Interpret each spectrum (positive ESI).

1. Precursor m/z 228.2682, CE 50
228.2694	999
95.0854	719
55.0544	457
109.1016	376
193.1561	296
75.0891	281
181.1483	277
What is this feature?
Ion formula probably C15H34N+. A better scan would help confirm this. The spectrum may be mixed. Retention 5.2 min.

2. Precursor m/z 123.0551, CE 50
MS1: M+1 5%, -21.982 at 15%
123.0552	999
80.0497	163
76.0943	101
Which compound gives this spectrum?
Likely formula C6H6N2O ([M+H]+, ion C6H7N2O+). A better scan would help confirm this. Retention 5.2 min.
Chance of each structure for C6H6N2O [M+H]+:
  Nicotinamide, NC(=O)c1cccnc1 39%
  Isonicotinamide, NC(=O)c1ccncc1 9%
  4H-pyrrolo[1,2-e][1,2,5]oxadiazine, C1=NOc2cccn2C1 5%
  not listed 47%
Assigned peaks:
  80.0497: C5H6N+ (loss of HNCO)
  123.0552: C6H7N2O+ (precursor)

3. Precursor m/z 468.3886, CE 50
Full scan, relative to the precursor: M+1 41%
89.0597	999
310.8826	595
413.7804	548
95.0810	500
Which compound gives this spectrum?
Ion formula probably C24H54NO7+. A better scan would help confirm this. Much of the strong signal is not assigned to this ion. Retention 5.2 min.

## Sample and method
Acquired on: Thermo Orbitrap Exploris 240
Run type: blank
Dataset: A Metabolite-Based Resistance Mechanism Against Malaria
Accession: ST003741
